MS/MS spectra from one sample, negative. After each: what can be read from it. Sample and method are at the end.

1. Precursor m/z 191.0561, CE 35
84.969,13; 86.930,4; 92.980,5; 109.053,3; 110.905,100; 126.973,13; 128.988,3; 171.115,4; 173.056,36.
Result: Best ion formula, uncertain: C7H11O6-. Some main peaks are unassigned, so the spectrum may be mixed. The spectrum may be mixed. RT = 1040 s

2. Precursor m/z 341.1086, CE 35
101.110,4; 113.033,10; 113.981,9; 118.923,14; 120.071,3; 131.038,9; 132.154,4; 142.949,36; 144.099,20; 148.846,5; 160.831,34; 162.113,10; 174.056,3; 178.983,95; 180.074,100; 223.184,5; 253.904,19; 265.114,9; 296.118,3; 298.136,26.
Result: Best ion formula, uncertain: C12H21O11-. A better scan would help confirm this. Some main peaks are unassigned, so the spectrum may be mixed. RT = 1044 s

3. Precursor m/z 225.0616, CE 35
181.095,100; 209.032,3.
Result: Ion formula C7H13O8-; adduct and structure open. A better scan would help confirm this. Some main peaks are unassigned, so the spectrum may be mixed. The spectrum may be mixed. RT = 1044 s

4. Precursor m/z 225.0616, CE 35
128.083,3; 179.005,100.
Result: Best ion formula, uncertain: C7H13O8-. Some main peaks are unassigned, so the spectrum may be mixed. RT = 1046 s

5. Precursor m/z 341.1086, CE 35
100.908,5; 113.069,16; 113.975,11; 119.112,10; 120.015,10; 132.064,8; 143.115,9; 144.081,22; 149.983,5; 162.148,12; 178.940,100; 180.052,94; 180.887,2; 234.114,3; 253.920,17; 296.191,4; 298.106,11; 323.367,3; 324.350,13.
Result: Best ion formula, uncertain: C12H21O11-. A better scan would help confirm this. Some main peaks are unassigned, so the spectrum may be mixed. RT = 1047 s

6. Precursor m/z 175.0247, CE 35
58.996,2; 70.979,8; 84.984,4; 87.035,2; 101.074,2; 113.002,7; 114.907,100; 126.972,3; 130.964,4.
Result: Reads as inorganic or metal-containing ion. Estimated probability 0.80. RT = 1047 s

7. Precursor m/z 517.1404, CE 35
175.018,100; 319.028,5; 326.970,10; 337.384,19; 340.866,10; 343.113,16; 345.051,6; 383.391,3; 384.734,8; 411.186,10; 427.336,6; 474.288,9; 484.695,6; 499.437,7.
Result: Tentative formulas, best first: C29H26FN2O2S2- (score 0.23, explains 52%). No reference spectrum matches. RT = 1049 s

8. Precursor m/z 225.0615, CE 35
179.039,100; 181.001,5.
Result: Ion formula C7H13O8-; adduct and structure open. A better scan would help confirm this. Some main peaks are unassigned, so the spectrum may be mixed. RT = 1049 s

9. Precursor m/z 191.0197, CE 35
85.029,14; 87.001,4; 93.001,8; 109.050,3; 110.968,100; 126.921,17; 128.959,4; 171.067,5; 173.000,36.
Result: Best ion formula, uncertain: C6H7O7-. A better scan would help confirm this. Some main peaks are unassigned, so the spectrum may be mixed. The spectrum may be mixed. RT = 1052 s

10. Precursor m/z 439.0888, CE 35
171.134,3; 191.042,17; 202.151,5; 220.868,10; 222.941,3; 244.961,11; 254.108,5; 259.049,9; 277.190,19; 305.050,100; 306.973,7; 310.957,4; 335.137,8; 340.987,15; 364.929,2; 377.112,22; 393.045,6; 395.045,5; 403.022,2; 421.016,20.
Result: Tentative formulas, best first: C13H20N4O11P- (score 0.13, explains 49%). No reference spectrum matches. RT = 1056 s

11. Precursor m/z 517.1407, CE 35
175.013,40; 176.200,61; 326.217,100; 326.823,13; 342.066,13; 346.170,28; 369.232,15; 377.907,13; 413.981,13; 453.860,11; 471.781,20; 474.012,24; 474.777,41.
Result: Best ion formula, uncertain: C18H29O17-. A better scan would help confirm this. Some main peaks are unassigned, so the spectrum may be mixed. RT = 1067 s

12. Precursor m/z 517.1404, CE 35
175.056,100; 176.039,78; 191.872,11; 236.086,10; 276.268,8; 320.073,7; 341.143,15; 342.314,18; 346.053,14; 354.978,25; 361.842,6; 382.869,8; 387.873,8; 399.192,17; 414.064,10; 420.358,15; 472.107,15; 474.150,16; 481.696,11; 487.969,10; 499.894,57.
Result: Best ion formula, uncertain: C18H29O17-. A better scan would help confirm this. Some main peaks are unassigned, so the spectrum may be mixed. RT = 1070 s

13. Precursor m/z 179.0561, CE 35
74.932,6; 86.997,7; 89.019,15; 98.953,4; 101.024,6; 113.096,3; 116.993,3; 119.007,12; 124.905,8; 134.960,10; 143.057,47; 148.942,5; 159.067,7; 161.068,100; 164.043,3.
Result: Best ion formula, uncertain: C6H11O6-. A better scan would help confirm this. Some main peaks are unassigned, so the spectrum may be mixed. The spectrum may be mixed. RT = 1078 s

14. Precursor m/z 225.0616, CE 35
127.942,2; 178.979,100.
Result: Best ion formula, uncertain: C7H13O8-. A better scan would help confirm this. Some main peaks are unassigned, so the spectrum may be mixed. RT = 1080 s

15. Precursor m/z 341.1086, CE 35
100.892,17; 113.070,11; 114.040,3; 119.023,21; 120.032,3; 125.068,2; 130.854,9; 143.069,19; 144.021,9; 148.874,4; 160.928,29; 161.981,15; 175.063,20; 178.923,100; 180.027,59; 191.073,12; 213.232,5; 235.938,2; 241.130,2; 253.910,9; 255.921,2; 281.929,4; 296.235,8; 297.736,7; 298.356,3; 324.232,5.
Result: Best ion formula, uncertain: C12H21O11-. Some main peaks are unassigned, so the spectrum may be mixed. RT = 1081 s

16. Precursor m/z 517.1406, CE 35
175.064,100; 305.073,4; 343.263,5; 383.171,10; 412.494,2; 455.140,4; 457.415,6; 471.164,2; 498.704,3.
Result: Tentative formulas, best first: C29H23F2N2O3S- (score 0.44, explains 60%). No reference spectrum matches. RT = 1083 s

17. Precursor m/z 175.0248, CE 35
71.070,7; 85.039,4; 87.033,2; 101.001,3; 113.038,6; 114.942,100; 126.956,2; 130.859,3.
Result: Best ion formula, uncertain: C6H7O6-. A better scan would help confirm this. Some main peaks are unassigned, so the spectrum may be mixed. RT = 1084 s

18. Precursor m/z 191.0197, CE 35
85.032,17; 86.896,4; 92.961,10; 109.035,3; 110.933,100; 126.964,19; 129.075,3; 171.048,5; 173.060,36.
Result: Best ion formula, uncertain: C6H7O7-. A better scan would help confirm this. Some main peaks are unassigned, so the spectrum may be mixed. The spectrum may be mixed. RT = 1086 s

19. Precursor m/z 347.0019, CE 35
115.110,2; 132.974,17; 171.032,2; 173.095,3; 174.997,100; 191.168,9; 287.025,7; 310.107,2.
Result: Reads as inorganic or metal-containing ion. A better scan would help confirm this. Estimated probability 0.78. RT = 1090 s

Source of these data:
Listed for the study as a whole: Petroselinum crispum, blank sample
MS platform: LTQ-FT (Thermo Fisher Scientific)
Sample: cultivar: Paramount; organism: Petroselinum crispum; tissue: shoot; treatment: greenhouse grown, 34S labeled
Study: LC-MS analysis of parsley
